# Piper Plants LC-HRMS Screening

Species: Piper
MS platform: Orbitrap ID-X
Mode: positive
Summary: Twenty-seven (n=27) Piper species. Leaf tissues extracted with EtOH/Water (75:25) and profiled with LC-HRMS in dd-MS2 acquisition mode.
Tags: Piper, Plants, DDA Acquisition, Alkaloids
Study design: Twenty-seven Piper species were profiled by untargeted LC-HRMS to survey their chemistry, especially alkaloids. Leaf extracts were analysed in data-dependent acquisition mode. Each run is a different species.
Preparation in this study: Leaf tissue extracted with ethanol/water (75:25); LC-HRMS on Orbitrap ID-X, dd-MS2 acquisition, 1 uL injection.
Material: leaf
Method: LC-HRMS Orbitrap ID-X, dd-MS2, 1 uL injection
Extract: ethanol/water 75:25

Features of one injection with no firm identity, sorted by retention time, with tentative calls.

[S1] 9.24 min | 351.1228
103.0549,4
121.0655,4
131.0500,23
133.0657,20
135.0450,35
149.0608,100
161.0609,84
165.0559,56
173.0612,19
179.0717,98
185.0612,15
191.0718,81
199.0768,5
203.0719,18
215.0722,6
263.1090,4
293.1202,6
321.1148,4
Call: Best ion formula, uncertain: C21H19O5+. This ion alone may not settle the call.

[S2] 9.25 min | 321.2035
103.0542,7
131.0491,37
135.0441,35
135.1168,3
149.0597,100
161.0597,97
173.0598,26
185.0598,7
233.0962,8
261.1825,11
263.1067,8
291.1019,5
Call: Mass differences fit C2H4O2 to 261.1825. Low-mass fragments fit 103.0542 C8H7+.

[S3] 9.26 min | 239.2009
55.0542,56 = C4H7+
57.0698,22 = C4H9+
59.0491,39 = C3H7O+
67.0541,20 = C5H7+
69.0698,39 = C5H9+
81.0697,88 = C6H9+
83.0854,16 = C6H11+
93.0698,31 = C7H9+
95.0854,100 = C7H11+
107.0855,52 = C8H11+
109.1011,41 = C8H13+
119.0856,21 = C9H11+
121.1012,31 = C9H13+
123.1169,26 = C9H15+
133.1013,20
135.1169,23 = C10H15+
137.1326,41 = C10H17+
147.1170,16
Call: Ion C15H27O2+, likely [M+H]+ of C15H26O2; structure open. Confidence 0.77.

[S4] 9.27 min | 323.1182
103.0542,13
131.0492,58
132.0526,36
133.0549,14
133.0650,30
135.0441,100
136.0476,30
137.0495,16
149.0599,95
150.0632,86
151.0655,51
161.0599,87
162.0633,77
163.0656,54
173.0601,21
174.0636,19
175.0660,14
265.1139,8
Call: Possibly a dimer of the ion at 162.0633. Low-mass fragments fit 103.0542 C8H7+.

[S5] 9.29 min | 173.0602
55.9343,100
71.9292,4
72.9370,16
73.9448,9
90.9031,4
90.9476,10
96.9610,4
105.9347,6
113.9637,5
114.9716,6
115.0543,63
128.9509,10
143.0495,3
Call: Best ion formula, uncertain: C11H9O2+. The call may need more than this one scan. Much of the strong signal is not assigned to this ion.

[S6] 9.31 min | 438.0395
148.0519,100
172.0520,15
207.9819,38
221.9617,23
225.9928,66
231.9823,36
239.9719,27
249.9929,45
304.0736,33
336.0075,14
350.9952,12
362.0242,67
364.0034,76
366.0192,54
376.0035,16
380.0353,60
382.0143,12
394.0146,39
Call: Candidate ion formulas, none certain: C20H12N3O7S+ (97% of fragment height). Top candidate: [M+H]+ of C20H11N3O7S.

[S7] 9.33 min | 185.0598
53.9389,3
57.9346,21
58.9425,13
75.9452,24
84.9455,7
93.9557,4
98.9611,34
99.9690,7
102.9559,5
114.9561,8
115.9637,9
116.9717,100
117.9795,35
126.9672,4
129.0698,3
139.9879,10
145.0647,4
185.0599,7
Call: Best ion formula, uncertain: C12H9O2+. Much of the strong signal is not assigned to this ion.

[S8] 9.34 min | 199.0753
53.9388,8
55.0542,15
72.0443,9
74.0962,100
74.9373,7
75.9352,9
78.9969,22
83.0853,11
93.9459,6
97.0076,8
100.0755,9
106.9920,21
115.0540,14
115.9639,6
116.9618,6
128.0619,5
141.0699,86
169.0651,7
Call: Best ion formula, uncertain: C13H11O2+. The call may need more than this one scan. Much of the strong signal is not assigned to this ion.

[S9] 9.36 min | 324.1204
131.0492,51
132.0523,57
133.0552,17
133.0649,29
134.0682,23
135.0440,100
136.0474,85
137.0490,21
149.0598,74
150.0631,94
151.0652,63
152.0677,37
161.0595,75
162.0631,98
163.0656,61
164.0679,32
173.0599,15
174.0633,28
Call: No annotation.

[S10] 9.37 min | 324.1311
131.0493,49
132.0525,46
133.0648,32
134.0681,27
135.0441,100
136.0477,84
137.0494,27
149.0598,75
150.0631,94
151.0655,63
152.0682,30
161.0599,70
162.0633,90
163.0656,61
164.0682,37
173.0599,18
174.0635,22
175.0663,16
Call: Not annotated.

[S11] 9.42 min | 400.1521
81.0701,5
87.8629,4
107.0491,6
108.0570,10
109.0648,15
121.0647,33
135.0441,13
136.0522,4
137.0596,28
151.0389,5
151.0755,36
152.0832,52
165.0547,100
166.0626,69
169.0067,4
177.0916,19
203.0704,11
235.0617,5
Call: Low-mass fragments fit 151.0755 C9H11O2+, 121.0647 C8H9O+, 109.0648 C7H9O+, 107.0491 C7H7O+, 81.0701 C6H9+. Candidate ion formulas, none certain: C18H27NO7P+ (88% of fragment height).

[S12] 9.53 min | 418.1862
135.0439,100 = C8H7O2+
151.0753,7 = C9H11O2+
163.0390,5 = C9H7O3+
175.0390,9 = C10H7O3+
175.0754,9 = C11H11O2+
176.0832,11 = C11H12O2+•
179.0703,10 = C10H11O3+
181.0859,18 = C10H13O3+
207.1015,34 = C12H15O3+
323.1275,3
333.1115,6 = C21H17O4+ (CH11NO3 lost)
Call: [M+NH4]+ of C22H24O7; best candidate, uncertain: Isoyatein, COc1cc(CC2COC(=O)C2Cc2ccc3c(c2)OCO3)cc(OC)c1OC. Confidence 0.68.
Possible structures for C22H24O7 [M+NH4]+ (probability): 0.68 Isoyatein, COc1cc(CC2COC(=O)C2Cc2ccc3c(c2)OCO3)cc(OC)c1OC | 0.32 other

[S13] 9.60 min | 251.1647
55.0545,50 = C4H7+
57.0337,8 = C3H5O+
59.0494,9 = C3H7O+
67.0545,48 = C5H7+
69.0337,17 = C4H5O+
69.0701,100 = C5H9+
81.0703,14 = C6H9+
93.0703,26 = C7H9+
95.0496,48 = C6H7O+
95.0859,11 = C7H11+
97.0289,46 = C5H5O2+
98.9847,9
105.0703,7 = C8H9+
107.0861,16 = C8H11+
111.0447,31 = C6H7O2+
121.1019,13 = C9H13+
123.1173,6 = C9H15+
135.1177,16
Call: Ion C15H23O3+, likely [M+H]+ of C15H22O3; structure open. Confidence 0.90.

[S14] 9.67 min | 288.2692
57.0698,8 = C4H9+
67.0545,4 = C5H7+
69.0698,15 = C5H9+
70.0650,9 = C4H8N+
81.0697,16 = C6H9+
84.0810,5 = C5H10N+
88.0755,24
89.8994,4
103.1342,4
106.0862,18
123.1163,4 = C9H15+
136.1122,100 = C9H14N+
151.1359,20
152.1434,14 = C10H18N+
210.0289,5
258.1914,5
Call: Best ion formula, uncertain: C20H34N+. Confidence 0.76.

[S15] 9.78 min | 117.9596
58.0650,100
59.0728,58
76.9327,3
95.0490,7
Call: Not annotated.

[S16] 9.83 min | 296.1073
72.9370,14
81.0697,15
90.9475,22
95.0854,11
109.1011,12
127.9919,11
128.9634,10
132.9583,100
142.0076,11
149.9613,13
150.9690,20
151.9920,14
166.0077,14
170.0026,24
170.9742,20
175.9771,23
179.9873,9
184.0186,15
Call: Likely iron adduct ion: FeC14H24O3+. Confidence 0.81.

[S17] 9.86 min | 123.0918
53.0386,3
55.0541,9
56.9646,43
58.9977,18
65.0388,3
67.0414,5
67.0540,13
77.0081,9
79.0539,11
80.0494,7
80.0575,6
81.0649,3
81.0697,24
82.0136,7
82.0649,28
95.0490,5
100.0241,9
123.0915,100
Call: Low-mass fragments fit 82.0649 C5H8N+, 81.0697 C6H9+, 80.0494 C5H6N+, 79.0539 C6H7+, 67.0540 C5H7+, 65.0388 C5H5+, 55.0541 C4H7+, 53.0386 C4H5+.

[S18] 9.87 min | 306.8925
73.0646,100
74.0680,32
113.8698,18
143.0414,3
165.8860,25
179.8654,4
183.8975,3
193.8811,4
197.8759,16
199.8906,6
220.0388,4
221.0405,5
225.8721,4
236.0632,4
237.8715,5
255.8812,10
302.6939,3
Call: Likely inorganic or metal-containing ion. Confidence 0.80.

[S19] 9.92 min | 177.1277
53.9389,23
55.0541,26 = C4H7+
55.9343,100
67.0541,32 = C5H7+
69.0697,25 = C5H9+
79.0540,60 = C6H7+ (C6H10O lost)
81.0696,79 = C6H9+ (C6H8O lost)
90.9475,19
91.0540,97 = C7H7+ (C5H10O lost)
93.0697,98 = C7H9+ (C5H8O lost)
95.0853,24 = C7H11+ (C5H6O lost)
105.0696,82 = C8H9+ (C4H8O lost)
107.0854,54 = C8H11+ (C4H6O lost)
117.0697,25 = C9H9+ (C3H8O lost)
119.0855,34 = C9H11+ (C3H6O lost)
121.0647,20 = C8H9O+ (C4H8 lost)
131.0854,30 = C10H11+ (C2H6O lost)
159.1168,22 = C12H15+ (H2O lost)
Call: The ion is C12H17O+. Confidence 1.00.

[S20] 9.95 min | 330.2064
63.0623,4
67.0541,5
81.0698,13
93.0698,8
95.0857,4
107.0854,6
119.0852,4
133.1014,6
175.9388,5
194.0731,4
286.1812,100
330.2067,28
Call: The ion is C20H28NO3+.

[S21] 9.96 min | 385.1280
103.0544,5 = C8H7+
131.0493,31 = C9H7O+
133.0650,5 = C9H9O+
135.0442,64 = C8H7O2+
161.0599,22 = C10H9O2+
165.0549,100 = C9H9O3+
166.0611,4
173.0600,5 = C11H9O2+
191.0704,6 = C11H11O3+
Call: [M+H]+ of C21H20O7; best candidate, uncertain: COc1cc(CC2C(=O)OCC2Cc2ccc3c(c2)OCO3)cc2c1OCO2. Likely class: Furanoid lignans. Confidence 0.63.
Possible structures for C21H20O7 [M+H]+ (probability): 0.63 COc1cc(CC2C(=O)OCC2Cc2ccc3c(c2)OCO3)cc2c1OCO2 | 0.37 other

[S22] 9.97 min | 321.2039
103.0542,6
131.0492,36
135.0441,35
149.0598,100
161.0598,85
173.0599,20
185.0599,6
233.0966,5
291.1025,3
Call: Low-mass fragments fit 103.0542 C8H7+.

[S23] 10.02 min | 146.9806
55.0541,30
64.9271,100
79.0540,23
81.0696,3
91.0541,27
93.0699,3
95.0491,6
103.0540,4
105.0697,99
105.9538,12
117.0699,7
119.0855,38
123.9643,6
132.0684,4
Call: Unassigned.

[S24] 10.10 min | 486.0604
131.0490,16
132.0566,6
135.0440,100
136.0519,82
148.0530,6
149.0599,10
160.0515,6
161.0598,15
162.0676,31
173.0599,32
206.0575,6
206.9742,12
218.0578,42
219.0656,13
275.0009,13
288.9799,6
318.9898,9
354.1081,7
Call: Candidate ion formulas, none certain: C21H16N3O9S+ (97% of fragment height).

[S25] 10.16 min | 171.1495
53.9390,64
55.0541,49 = C4H7+
56.9646,9
57.0699,7 = C4H9+
70.9416,9
71.9496,8
72.0442,100 = C3H6NO+ (C6H13N lost)
78.9969,17
81.0695,5 = C6H9+ (C3H10N2O lost)
83.0855,16 = C6H11+ (C3H8N2O lost)
88.9523,12
89.0709,17 = C3H9N2O+ (C6H10 lost)
91.0542,4 = C7H7+ (C2H12N2O lost)
94.9655,4
97.0075,12
100.1120,18 = C6H14N+ (C3H5NO lost)
113.9633,7
126.9552,6
Call: Ion C9H19N2O+, likely [M+H]+ of C9H18N2O; structure open. Confidence 0.83.
Possible structures for C9H18N2O [M+H]+ (probability): 0.31 3-Cyclohexyl-1,1-dimethylurea, CN(C)C(=O)NC1CCCCC1 | 0.69 other
